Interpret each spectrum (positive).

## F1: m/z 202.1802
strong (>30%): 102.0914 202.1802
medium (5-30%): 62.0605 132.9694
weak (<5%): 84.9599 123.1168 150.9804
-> [M+H]+ of C11H23NO2, probably 4-Hydroxy-1-(2-hydroxyethyl)-2,2,6,6-tetramethylpiperidine, CC1(C)CC(O)CC(C)(C)N1CCO. Class: Piperidines. Eluted at 0.3 min.
Ranked candidates for C11H23NO2 [M+H]+: 4-Hydroxy-1-(2-hydroxyethyl)-2,2,6,6-tetramethylpiperidine, CC1(C)CC(O)CC(C)(C)N1CCO: 76%; 1-(2-hydroxyethyl)-2,2,5,6-tetramethylpiperidin-4-ol, CC1C(O)CC(C)(C)N(CCO)C1C: 4%; 1-(2-hydroxyethyl)-2,2,5,5-tetramethylpiperidin-4-ol, CC1(C)CN(CCO)C(C)(C)CC1O: 4%; other: 16%
Fragment ions: 202.1802 C11H24NO2+ precursor; 123.1168 C9H15+ (loss of C2H9NO2); 102.0914 C5H12NO+; 62.0605 C2H8NO+

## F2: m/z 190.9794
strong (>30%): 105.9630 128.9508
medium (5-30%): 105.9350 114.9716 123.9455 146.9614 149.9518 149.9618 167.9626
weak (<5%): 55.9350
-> Likely inorganic or metal-containing ion. Eluted at 0.3 min.

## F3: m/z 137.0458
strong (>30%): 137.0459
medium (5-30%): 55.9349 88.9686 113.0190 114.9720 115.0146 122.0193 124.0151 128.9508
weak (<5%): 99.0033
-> Likely formula C5H4N4O ([M+H]+, ion C5H5N4O+). Eluted at 0.3 min.

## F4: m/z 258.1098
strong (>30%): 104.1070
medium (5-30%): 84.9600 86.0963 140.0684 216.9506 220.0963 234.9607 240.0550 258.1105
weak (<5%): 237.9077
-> Best ion formula, uncertain: C8H21NO6P+. Eluted at 0.3 min.
Fragment ions: 258.1105 C8H21NO6P+ precursor; 104.1070 C5H14NO+; 86.0963 C5H12N+

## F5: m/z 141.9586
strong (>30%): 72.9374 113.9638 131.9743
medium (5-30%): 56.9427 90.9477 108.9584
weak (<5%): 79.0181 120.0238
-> Likely inorganic or metal-containing ion. Eluted at 0.3 min.

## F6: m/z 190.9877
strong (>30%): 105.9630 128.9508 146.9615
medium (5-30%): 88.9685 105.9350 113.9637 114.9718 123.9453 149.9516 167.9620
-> Likely inorganic or metal-containing ion. Eluted at 0.3 min.

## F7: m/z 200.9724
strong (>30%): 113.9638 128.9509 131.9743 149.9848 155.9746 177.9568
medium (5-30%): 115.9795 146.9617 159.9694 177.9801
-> Likely iron adduct ion: FeC5H7NO4+. Eluted at 0.3 min.

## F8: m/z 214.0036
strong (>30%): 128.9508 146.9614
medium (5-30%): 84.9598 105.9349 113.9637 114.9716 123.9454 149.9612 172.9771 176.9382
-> Likely inorganic or metal-containing ion. Eluted at 0.3 min.

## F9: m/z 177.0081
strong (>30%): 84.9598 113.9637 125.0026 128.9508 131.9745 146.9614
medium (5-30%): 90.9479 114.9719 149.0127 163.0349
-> Likely inorganic or metal-containing ion. Eluted at 0.3 min.

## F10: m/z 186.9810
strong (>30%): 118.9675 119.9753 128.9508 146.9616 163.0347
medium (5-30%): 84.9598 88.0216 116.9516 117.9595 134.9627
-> Likely inorganic or metal-containing ion. Eluted at 0.3 min.

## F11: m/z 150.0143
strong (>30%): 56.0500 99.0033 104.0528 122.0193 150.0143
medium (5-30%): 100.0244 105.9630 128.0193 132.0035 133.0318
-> Neutral losses: H2O to 132.0035, CO to 122.0193. Eluted at 0.3 min.

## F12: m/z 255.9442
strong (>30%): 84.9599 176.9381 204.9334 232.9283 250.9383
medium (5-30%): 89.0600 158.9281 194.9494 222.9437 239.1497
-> Likely inorganic or metal-containing ion. Eluted at 0.3 min.

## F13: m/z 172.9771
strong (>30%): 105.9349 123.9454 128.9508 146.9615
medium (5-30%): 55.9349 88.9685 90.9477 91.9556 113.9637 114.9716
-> Likely inorganic or metal-containing ion. Eluted at 0.4 min.

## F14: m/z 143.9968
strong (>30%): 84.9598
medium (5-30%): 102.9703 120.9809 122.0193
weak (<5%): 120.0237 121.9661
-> Likely inorganic or metal-containing ion. Eluted at 0.4 min.

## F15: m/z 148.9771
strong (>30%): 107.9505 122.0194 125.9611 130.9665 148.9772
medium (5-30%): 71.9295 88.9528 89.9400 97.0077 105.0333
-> Likely iron adduct ion: FeC2H7NO3+. Eluted at 0.5 min.

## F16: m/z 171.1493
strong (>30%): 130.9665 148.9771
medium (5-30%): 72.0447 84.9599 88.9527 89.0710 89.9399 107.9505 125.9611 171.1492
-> Best ion formula, uncertain: C9H19N2O+. Much of the strong signal is not assigned to this ion. Eluted at 0.6 min.

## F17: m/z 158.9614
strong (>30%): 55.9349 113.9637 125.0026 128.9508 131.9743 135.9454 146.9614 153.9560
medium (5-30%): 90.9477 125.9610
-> Likely inorganic or metal-containing ion. Eluted at 0.6 min.

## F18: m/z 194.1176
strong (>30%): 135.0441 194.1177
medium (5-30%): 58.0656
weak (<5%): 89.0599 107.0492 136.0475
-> Tentatively (4-carboxyphenyl)methyl-trimethylazanium, C[N+](C)(C)Cc1ccc(C(=O)O)cc1 (C11H16NO2, [M]+). Eluted at 0.6 min.
Ranked candidates for C11H16NO2 [M]+: (4-carboxyphenyl)methyl-trimethylazanium, C[N+](C)(C)Cc1ccc(C(=O)O)cc1: 57%; (3-carboxyphenyl)methyl-trimethylazanium, C[N+](C)(C)Cc1cccc(C(=O)O)c1: 6%; other: 37%
Fragment ions: 194.1177 C11H16NO2+ precursor; 135.0441 C8H7O2+ (loss of C3H9N); 107.0492 C7H7O+ (loss of C4H9NO); 58.0656 C3H8N+

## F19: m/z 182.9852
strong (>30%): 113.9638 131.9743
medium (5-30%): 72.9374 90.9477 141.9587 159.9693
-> Likely inorganic or metal-containing ion. Eluted at 0.6 min.

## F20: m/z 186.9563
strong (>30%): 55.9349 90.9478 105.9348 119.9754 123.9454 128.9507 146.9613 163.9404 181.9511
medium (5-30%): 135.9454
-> Likely inorganic or metal-containing ion. Eluted at 0.6 min.

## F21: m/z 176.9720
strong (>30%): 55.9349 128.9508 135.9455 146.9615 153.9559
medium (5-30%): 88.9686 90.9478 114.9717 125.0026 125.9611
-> Likely inorganic or metal-containing ion. Eluted at 0.6 min.

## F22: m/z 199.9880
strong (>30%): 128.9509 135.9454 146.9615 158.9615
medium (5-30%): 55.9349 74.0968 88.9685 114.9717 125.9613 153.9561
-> Likely inorganic or metal-containing ion. Eluted at 0.6 min.

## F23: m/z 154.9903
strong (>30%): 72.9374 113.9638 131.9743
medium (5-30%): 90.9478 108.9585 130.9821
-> Likely inorganic or metal-containing ion. Eluted at 0.6 min.

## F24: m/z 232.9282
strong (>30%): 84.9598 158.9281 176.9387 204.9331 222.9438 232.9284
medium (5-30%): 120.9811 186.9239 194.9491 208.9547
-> Likely inorganic or metal-containing ion. Eluted at 0.6 min.

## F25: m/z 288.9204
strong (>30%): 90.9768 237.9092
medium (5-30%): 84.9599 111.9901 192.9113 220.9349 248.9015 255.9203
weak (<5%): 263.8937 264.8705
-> Likely inorganic or metal-containing ion. Eluted at 0.6 min.

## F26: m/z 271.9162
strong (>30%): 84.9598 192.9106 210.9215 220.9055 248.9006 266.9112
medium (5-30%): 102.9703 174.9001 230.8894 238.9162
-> Likely inorganic or metal-containing ion. Eluted at 0.6 min.

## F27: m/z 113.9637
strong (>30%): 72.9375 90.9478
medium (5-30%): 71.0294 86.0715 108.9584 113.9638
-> Likely iron adduct ion: FeC2H4NO+. Eluted at 0.6 min.

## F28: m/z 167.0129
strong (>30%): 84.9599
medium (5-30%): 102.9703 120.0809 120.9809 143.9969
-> Likely calcium adduct ion: CaC5H7N2O2+. Eluted at 0.6 min.

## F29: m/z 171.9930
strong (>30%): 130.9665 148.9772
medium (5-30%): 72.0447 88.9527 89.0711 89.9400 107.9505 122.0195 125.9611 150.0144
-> Likely inorganic or metal-containing ion. Eluted at 0.7 min.

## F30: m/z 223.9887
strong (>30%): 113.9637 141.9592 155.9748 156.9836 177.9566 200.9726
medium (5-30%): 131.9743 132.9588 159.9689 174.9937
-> Likely inorganic or metal-containing ion. Eluted at 0.7 min.

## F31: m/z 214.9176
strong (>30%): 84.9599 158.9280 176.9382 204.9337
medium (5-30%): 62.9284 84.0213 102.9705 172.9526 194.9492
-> Likely inorganic or metal-containing ion. Eluted at 0.7 min.

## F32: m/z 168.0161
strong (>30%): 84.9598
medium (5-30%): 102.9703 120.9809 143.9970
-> Likely inorganic or metal-containing ion. Eluted at 0.7 min.

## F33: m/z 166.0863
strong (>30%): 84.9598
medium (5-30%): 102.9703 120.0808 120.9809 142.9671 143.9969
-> The ion is C9H12NO2+. Much of the strong signal is not assigned to this ion. Eluted at 0.8 min.

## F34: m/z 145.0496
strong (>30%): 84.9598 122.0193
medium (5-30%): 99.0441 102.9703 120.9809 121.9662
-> Best ion formula, uncertain: C6H9O4+. A better scan would help confirm this. Much of the strong signal is not assigned to this ion. Eluted at 0.8 min.

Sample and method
Run details: blank injection
